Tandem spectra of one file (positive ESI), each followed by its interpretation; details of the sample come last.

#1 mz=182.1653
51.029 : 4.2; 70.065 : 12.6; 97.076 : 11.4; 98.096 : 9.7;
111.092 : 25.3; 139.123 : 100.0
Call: Low-mass fragments fit 139.123 C8H15N2+, 111.092 C6H11N2+, 98.096 C6H12N+, 97.076 C5H9N2+, 70.065 C4H8N+. Elutes at 86 s.

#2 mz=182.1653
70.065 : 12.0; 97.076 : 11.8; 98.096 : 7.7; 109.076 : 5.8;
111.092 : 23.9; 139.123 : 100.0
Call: Low-mass fragments fit 139.123 C8H15N2+, 111.092 C6H11N2+, 109.076 C6H9N2+, 98.096 C6H12N+, 97.076 C5H9N2+, 70.065 C4H8N+. Elutes at 40 s.

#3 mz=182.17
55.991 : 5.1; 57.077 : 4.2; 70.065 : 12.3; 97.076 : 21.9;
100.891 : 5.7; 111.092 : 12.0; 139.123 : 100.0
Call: No confident match or formula. Elutes at 8 s.

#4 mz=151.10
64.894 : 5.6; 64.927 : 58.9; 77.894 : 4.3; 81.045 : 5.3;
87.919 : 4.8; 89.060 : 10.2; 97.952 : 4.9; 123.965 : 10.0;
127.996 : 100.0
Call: Not annotated. Elutes at 105 s.

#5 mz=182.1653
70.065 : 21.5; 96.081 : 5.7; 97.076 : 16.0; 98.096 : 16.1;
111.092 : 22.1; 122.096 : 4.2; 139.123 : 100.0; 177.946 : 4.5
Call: Low-mass fragments fit 139.123 C8H15N2+, 111.092 C6H11N2+, 98.096 C6H12N+, 97.076 C5H9N2+, 96.081 C6H10N+, 70.065 C4H8N+. Often a marker: 70.065 (proline immonium); isomers are possible. Elutes at 118 s.

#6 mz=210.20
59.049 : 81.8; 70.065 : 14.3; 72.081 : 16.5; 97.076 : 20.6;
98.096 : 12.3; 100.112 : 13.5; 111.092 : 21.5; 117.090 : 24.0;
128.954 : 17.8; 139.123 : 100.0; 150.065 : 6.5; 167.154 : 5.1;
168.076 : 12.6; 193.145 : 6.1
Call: Unknown. Elutes at 40 s.

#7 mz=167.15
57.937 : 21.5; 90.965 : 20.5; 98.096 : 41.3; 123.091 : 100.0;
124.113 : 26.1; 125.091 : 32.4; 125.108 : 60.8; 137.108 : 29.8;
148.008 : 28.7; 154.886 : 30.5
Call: Unassigned. Elutes at 44 s.

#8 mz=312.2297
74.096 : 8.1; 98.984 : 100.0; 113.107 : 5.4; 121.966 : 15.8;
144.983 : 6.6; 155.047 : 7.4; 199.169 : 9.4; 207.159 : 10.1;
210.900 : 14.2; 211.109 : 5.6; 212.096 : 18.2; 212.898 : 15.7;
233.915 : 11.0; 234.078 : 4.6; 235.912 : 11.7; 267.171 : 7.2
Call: Low-mass fragments fit 113.107 C6H13N2+, 74.096 C4H12N+. Elutes at 7 s.

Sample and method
Organism or sample type: Homo sapiens
Acquired on: Q Exactive
Preparation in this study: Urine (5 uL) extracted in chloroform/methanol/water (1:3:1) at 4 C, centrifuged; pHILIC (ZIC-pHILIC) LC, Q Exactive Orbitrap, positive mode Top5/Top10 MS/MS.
Material: urine
Smoking: NonSmoker
Clinical group: resistant hypertension patients
Method: pHILIC, Q Exactive, positive mode MS/MS
Extract: chloroform/methanol/water (1:3:1)
Data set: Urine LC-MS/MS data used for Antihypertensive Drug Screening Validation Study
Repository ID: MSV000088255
